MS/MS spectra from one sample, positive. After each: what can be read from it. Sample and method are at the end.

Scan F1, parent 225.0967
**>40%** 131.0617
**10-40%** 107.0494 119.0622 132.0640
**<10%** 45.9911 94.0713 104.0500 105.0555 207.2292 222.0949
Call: Candidate ion formulas, none certain: C9H13N4O3+ 0.49. Retention time: 2.5 min.

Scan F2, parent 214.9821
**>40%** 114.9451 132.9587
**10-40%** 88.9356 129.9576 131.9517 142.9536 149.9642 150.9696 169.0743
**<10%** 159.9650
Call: Likely inorganic or metal-containing ion. This scan alone may not settle the call. Estimated probability 0.78. Retention time: 2.4 min.

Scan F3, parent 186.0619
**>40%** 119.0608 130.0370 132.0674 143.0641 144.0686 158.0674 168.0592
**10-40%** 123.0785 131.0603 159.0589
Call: Neutral losses: CO to 158.0674. Retention time: 3.0 min.

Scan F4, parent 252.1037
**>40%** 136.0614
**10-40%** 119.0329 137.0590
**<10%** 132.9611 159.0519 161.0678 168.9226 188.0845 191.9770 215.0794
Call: Candidate ion formulas, none certain: C9H18NO7+ 0.13. Retention time: 0.6 min.

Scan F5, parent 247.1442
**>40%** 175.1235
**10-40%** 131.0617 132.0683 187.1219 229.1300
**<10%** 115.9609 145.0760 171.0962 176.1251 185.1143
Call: Tentative composition C14H19N2O2+. Estimated probability 0.65. Retention time: 2.3 min.

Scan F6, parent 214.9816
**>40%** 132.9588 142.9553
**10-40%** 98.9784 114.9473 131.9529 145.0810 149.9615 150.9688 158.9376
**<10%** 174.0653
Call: Likely inorganic or metal-containing ion. Estimated probability 0.80. Retention time: 1.1 min.

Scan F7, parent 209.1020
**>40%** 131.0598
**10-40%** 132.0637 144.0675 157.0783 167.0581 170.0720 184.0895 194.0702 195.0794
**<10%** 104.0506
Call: Candidate ion formulas, none certain: C9H13N4O2+ 0.16. Retention time: 3.2 min.

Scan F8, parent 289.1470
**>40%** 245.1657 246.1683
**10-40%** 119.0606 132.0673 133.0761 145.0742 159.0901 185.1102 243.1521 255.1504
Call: Not annotated. Retention time: 2.9 min.

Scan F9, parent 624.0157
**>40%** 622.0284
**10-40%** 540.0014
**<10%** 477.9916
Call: Likely inorganic or metal-containing ion. This scan alone may not settle the call. Estimated probability 0.72. Retention time: 2.3 min.

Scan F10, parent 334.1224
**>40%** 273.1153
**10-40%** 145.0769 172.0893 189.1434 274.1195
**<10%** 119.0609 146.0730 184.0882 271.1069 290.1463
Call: Tentative composition C16H20N3O3S+. Retention time: 3.3 min.

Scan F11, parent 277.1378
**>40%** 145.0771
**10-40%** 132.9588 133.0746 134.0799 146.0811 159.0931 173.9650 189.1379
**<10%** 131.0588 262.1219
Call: Candidate ion formulas, none certain: C11H21N2O6+ 0.21. Retention time: 2.8 min.

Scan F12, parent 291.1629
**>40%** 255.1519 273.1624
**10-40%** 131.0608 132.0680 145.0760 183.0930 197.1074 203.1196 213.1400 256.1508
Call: Tentative composition C18H19N4+. This scan alone may not settle the call. Much of the strong signal is not assigned to this ion. Retention time: 2.6 min.

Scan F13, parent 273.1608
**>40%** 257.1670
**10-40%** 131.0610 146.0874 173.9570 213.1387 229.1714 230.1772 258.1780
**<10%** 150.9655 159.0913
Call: Neutral losses: CO2 to 229.1714, C2H4O2 to 213.1387. Retention time: 3.5 min.

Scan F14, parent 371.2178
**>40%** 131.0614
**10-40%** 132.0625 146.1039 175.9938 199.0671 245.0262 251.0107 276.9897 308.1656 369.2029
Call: Tentative composition C22H28N4Na+. Another ion of the same compound would help confirm this. Retention time: 3.0 min.

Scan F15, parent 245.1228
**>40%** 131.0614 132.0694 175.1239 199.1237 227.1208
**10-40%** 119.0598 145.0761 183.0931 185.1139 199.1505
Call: Unassigned. Retention time: 2.7 min.

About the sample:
Mass spectrometer: impact
Preparation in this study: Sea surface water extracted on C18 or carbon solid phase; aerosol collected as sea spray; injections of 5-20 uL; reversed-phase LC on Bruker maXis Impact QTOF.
Study design: Marine sea surface water and sea spray aerosol samples were collected over a period of weeks in a mesocosm-type study (CAICE). Surface water was extracted on C18 or carbon (CARB) solid-phase filters and compared with aerosol samples by LC-MS.
Sample: extract: aerosol headspace collection; method: injection 5 uL; material: sea spray aerosol
Project: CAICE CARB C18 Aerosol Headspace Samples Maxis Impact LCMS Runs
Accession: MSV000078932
